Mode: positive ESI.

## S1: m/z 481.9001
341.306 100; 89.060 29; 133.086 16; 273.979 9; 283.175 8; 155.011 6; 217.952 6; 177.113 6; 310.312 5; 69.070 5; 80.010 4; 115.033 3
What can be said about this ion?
Fragments with one fitting formula: 133.086 C6H13O3+, 89.060 C4H9O2+, 69.070 C5H9+. Commonly read as 133.086 (polyethylene glycol unit), 89.060 (polyethylene glycol unit), though other structures fit. RT 0.5 min.

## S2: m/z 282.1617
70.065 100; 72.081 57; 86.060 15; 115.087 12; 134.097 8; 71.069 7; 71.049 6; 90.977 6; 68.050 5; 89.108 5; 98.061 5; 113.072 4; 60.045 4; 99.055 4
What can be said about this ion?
Fragments with one fitting formula: 89.108 C4H13N2+, 86.060 C4H8NO+, 72.081 C4H10N+, 71.049 C4H7O+, 70.065 C4H8N+, 68.050 C4H6N+. Commonly read as 70.065 (proline immonium), though other structures fit. Formula candidates: C16H25ClNO+ 0.09. RT 0.7 min.

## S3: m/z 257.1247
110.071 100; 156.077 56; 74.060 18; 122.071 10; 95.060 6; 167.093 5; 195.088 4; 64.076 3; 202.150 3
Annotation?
Likely Thr-His, CC(O)C(N)C(=O)NC(Cc1cnc[nH]1)C(=O)O or a close isomer (C10H16N4O4, [M+H]+). Class: Carboxylic acids and derivatives. Estimated probability 0.71. RT 0.7 min.
Candidates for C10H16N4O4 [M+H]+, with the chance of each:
- Thr-His, CC(O)C(N)C(=O)NC(Cc1cnc[nH]1)C(=O)O: 0.71
- other: 0.29
Assigned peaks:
- m/z 74.060 C3H8NO+
- m/z 95.060 C5H7N2+
- m/z 110.071 C5H8N3+
- m/z 122.071 C6H8N3+
- m/z 156.077 C6H10N3O2+
- m/z 167.093 C7H11N4O+ loss of C3H6O3

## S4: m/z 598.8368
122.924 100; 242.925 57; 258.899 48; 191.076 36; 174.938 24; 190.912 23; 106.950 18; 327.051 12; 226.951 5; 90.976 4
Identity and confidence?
Likely inorganic or metal-containing ion. Estimated probability 0.80. RT 0.8 min.

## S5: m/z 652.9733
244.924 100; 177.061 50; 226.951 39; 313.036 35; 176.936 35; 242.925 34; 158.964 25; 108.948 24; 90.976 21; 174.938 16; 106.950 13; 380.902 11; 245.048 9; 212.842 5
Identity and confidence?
Likely inorganic or metal-containing ion. Estimated probability 0.65. RT 0.8 min.

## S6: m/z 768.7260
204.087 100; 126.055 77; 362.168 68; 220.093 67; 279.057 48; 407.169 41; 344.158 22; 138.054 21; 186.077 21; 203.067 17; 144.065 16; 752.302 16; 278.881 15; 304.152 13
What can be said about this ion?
Fragments with one fitting formula: 144.065 C6H10NO3+, 126.055 C6H8NO2+. RT 0.8 min.

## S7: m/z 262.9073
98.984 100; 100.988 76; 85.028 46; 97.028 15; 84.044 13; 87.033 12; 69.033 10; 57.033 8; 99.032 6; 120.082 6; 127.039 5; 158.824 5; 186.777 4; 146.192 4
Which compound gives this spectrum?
Fragments with one fitting formula: 57.033 C3H5O+. RT 0.8 min.

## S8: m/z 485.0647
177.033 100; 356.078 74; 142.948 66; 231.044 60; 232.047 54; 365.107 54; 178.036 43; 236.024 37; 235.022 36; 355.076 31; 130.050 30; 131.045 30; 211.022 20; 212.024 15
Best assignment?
Fragments with one fitting formula: 130.050 C5H8NO3+. RT 0.8 min.

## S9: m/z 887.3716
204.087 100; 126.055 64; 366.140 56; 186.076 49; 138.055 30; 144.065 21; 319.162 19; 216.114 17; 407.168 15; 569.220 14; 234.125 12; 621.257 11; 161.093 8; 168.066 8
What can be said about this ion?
Fragments with one fitting formula: 168.066 C8H10NO3+, 161.093 C6H13N2O3+, 144.065 C6H10NO3+, 138.055 C7H8NO2+, 126.055 C6H8NO2+. RT 0.9 min.

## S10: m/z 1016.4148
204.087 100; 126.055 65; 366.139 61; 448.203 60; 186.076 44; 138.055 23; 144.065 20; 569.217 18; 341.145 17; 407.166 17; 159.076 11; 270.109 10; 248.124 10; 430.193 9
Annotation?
Fragments with one fitting formula: 159.076 C6H11N2O3+, 144.065 C6H10NO3+, 138.055 C7H8NO2+, 126.055 C6H8NO2+. RT 0.9 min.

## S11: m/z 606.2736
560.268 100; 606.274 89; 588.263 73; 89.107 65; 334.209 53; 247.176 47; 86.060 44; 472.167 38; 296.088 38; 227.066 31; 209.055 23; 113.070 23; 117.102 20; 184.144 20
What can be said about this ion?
C23H40N7O12+; most likely C23H39N7O12 as [M+H]+. No structure assigned. Estimated probability 0.82. RT 0.9 min.
Candidates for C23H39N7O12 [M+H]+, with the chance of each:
- NCCCCNC(=O)C(CCCN(O)C=O)NC(=O)C(CO)NC(=O)C(NC(=O)C(CCC=O)NC=O)C(O)C(=O)O (in silico): 0.14
- other: 0.86
Assigned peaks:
- m/z 86.060 C4H8NO+
- m/z 89.107 C4H13N2+
- m/z 113.070 C5H9N2O+
- m/z 117.102 C5H13N2O+
- m/z 184.144 C9H18N3O+
- m/z 209.055 C9H9N2O4+
- m/z 227.066 C9H11N2O5+
- m/z 247.176 C10H23N4O3+
- m/z 334.209 C13H28N5O5+
- m/z 472.167 C18H26N5O10+
- m/z 560.268 C22H38N7O10+ loss of CH2O2
- m/z 588.263 C23H38N7O11+ loss of H2O
- m/z 606.274 C23H40N7O12+ (precursor)

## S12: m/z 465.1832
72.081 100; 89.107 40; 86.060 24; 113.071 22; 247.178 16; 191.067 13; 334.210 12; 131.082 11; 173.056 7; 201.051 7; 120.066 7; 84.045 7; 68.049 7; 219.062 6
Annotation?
Fragments with one fitting formula: 173.056 C6H9N2O4+, 131.082 C5H11N2O2+, 120.066 C4H10NO3+, 113.071 C5H9N2O+, 89.107 C4H13N2+, 86.060 C4H8NO+, 84.045 C4H6NO+, 72.081 C4H10N+, 68.049 C4H6N+. RT 1.1 min.

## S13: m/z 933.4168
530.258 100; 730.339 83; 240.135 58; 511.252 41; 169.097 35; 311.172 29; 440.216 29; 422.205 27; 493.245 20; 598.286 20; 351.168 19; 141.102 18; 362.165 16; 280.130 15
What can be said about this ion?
Fragments with one fitting formula: 169.097 C8H13N2O2+, 141.102 C7H13N2O+. RT 1.2 min.

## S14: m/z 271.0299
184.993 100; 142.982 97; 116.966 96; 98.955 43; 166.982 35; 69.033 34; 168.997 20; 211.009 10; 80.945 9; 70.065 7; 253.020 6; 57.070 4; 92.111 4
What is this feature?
Fragments with one fitting formula: 70.065 C4H8N+, 69.033 C4H5O+. RT 1.3 min.

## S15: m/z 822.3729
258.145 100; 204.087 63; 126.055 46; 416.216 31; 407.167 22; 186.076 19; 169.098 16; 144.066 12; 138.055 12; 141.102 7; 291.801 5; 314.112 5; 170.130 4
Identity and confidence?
Fragments with one fitting formula: 169.098 C8H13N2O2+, 144.066 C6H10NO3+, 141.102 C7H13N2O+, 138.055 C7H8NO2+, 126.055 C6H8NO2+. RT 1.3 min.

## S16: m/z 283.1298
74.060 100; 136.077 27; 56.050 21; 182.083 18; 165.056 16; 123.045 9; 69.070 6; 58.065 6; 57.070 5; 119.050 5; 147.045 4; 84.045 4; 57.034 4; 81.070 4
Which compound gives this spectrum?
Likely Thr-Tyr, CC(O)C(N)C(=O)NC(Cc1ccc(O)cc1)C(=O)O or a close isomer (C13H18N2O5, [M+H]+). Class: Carboxylic acids and derivatives. Estimated probability 0.72. RT 1.5 min.
Candidates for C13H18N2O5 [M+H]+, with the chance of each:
- Thr-Tyr, CC(O)C(N)C(=O)NC(Cc1ccc(O)cc1)C(=O)O: 0.72
- other: 0.28
Assigned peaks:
- m/z 56.050 C3H6N+
- m/z 57.034 C3H5O+
- m/z 57.070 C4H9+
- m/z 58.065 C3H8N+
- m/z 69.070 C5H9+
- m/z 74.060 C3H8NO+
- m/z 81.070 C6H9+
- m/z 84.045 C4H6NO+
- m/z 119.050 C8H7O+
- m/z 123.045 C7H7O2+
- m/z 182.083 C12H10N2+•

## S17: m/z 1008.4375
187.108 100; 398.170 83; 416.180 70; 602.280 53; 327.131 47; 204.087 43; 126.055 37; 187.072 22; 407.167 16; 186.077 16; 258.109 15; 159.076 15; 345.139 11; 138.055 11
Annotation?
Fragments with one fitting formula: 159.076 C6H11N2O3+, 138.055 C7H8NO2+, 126.055 C6H8NO2+. RT 1.6 min.

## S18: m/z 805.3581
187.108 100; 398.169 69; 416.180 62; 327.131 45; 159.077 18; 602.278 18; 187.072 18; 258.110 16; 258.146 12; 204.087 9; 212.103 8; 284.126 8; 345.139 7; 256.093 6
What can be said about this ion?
Precursor loses C8H13NO5 to 602.278. Fragments with one fitting formula: 159.077 C6H11N2O3+. RT 1.6 min.

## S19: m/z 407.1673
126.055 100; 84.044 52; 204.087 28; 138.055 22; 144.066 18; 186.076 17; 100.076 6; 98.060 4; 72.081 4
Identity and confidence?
[M+H-H2O]+ of C16H28N2O11; best candidate, uncertain: NAGOS-2, CC(=O)NC1C(O)OC(CO)C(OC2OC(CO)C(O)C(O)C2NC(C)=O)C1O. Class: Organooxygen compounds. Estimated probability 0.66. RT 1.6 min.
Candidates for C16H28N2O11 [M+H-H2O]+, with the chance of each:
- NAGOS-2, CC(=O)NC1C(O)OC(CO)C(OC2OC(CO)C(O)C(O)C2NC(C)=O)C1O: 0.66
- GlcpNAc-(1->3)-GalpNAc, CC(=O)NC1C(OC2C(O)C(CO)OC(O)C2NC(C)=O)OC(CO)C(O)C1O: 0.07
- CC(=O)NC1C(O)OC(COC2OC(CO)C(O)C(O)C2NC(C)=O)C(O)C1O: 0.03
- other: 0.24
Assigned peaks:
- m/z 72.081 C4H10N+
- m/z 84.044 C4H6NO+
- m/z 98.060 C5H8NO+
- m/z 100.076 C5H10NO+
- m/z 126.055 C6H8NO2+
- m/z 138.055 C7H8NO2+
- m/z 144.066 C6H10NO3+
- m/z 186.076 C8H12NO4+
- m/z 204.087 C8H14NO5+

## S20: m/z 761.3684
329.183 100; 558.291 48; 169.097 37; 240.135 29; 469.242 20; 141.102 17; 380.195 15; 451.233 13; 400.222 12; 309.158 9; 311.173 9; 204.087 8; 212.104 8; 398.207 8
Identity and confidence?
Fragments with one fitting formula: 169.097 C8H13N2O2+, 141.102 C7H13N2O+. RT 1.6 min.

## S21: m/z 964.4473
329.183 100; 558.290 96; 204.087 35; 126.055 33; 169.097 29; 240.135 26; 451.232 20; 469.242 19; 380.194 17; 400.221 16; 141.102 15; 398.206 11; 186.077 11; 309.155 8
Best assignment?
Ion formula probably C38H70N5O23+. Estimated probability 0.58. RT 1.7 min.
Assigned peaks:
- m/z 126.055 C6H8NO2+
- m/z 141.102 C7H13N2O+
- m/z 169.097 C8H13N2O2+
- m/z 240.135 C11H18N3O3+
- m/z 380.194 C19H28N2O6+•
- m/z 398.206 C22H28N3O4+
- m/z 400.221 C22H30N3O4+
- m/z 451.232 C24H35O8+
- m/z 469.242 C24H37O9+
- m/z 558.290 C27H44NO11+

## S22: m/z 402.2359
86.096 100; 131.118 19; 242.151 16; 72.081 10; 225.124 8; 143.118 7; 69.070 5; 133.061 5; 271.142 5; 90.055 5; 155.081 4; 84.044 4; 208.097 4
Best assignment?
Fragments with one fitting formula: 143.118 C7H15N2O+, 131.118 C6H15N2O+, 86.096 C5H12N+, 72.081 C4H10N+, 69.070 C5H9+. Commonly read as 86.096 (leucine or isoleucine immonium), though other structures fit. RT 1.8 min.

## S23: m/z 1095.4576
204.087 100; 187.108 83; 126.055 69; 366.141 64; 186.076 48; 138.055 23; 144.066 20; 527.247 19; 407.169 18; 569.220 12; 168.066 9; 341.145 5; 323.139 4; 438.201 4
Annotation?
Fragments with one fitting formula: 144.066 C6H10NO3+, 138.055 C7H8NO2+, 126.055 C6H8NO2+. RT 2.0 min.

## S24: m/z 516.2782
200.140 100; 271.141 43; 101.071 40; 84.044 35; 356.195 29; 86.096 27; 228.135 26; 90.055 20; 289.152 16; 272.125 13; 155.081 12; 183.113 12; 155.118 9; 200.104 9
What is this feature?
Fragments with one fitting formula: 155.118 C8H15N2O+, 155.081 C7H11N2O2+, 101.071 C4H9N2O+, 90.055 C3H8NO2+, 86.096 C5H12N+, 84.044 C4H6NO+. Commonly read as 86.096 (leucine or isoleucine immonium), 84.044 (glutamate or glutamine fragment), though other structures fit. RT 2.0 min.

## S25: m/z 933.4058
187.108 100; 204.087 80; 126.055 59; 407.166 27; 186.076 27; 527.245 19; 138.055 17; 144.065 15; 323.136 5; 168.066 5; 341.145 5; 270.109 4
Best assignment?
Fragments with one fitting formula: 168.066 C8H10NO3+, 144.065 C6H10NO3+, 138.055 C7H8NO2+, 126.055 C6H8NO2+. RT 2.1 min.

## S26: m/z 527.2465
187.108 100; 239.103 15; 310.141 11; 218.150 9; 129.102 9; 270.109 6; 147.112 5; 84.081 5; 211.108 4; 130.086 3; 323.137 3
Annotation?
Ion formula probably C22H35N6O9+. This ion alone may not settle the call. Estimated probability 0.61. RT 2.1 min.
Assigned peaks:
- m/z 84.081 C5H10N+
- m/z 129.102 C6H13N2O+
- m/z 147.112 C6H15N2O2+
- m/z 187.108 C8H15N2O3+
- m/z 211.108 C10H15N2O3+
- m/z 218.150 C9H20N3O3+
- m/z 270.109 C11H16N3O5+
- m/z 310.141 C16H22O6+•

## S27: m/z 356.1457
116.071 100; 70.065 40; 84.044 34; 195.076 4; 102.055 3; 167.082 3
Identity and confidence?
C15H22N3O7+; most likely C15H21N3O7 as [M+H]+. No structure assigned. Estimated probability 0.73. RT 2.1 min.
Candidates, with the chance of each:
- Glu-Glu-Pro, NC(CCC(=O)O)C(=O)NC(CCC(=O)O)C(=O)N1CCCC1C(=O)O as [M+H-H2O]+: 0.18
- O=C(O)CCC(NC(=O)C1CCC(=O)N1)C(=O)N1CCCC1C(=O)O as [M+H]+ (in silico): 0.13
- other: 0.69
Assigned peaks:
- m/z 70.065 C4H8N+
- m/z 84.044 C4H6NO+
- m/z 116.071 C5H10NO2+
- m/z 195.076 C9H11N2O3+

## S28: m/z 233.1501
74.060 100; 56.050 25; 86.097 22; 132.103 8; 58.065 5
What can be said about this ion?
C10H21N2O4+; most likely C10H20N2O4 as [M+H]+. No structure assigned. Class: Carboxylic acids and derivatives. Estimated probability 0.99. RT 2.1 min.
Candidates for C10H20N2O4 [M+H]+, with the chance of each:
- Threonylleucine, CC(C)CC(NC(=O)C(N)C(C)O)C(=O)O: 0.30
- Thr-Ile, CCC(C)C(NC(=O)C(N)C(C)O)C(=O)O: 0.10
- other: 0.60
Assigned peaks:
- m/z 56.050 C3H6N+
- m/z 58.065 C3H8N+
- m/z 74.060 C3H8NO+
- m/z 86.097 C5H12N+

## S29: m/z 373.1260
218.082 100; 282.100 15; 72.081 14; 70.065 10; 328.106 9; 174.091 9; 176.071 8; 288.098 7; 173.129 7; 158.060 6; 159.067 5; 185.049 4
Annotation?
Fragments with one fitting formula: 173.129 C8H17N2O2+, 72.081 C4H10N+, 70.065 C4H8N+. RT 2.1 min.

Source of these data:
Sample origin: Burkholderia
MS platform: Orbitrap ID-X
Sample metadata: method: Orbitrap ID-X LC-MS/MS; extract: methanol pellet extraction
Data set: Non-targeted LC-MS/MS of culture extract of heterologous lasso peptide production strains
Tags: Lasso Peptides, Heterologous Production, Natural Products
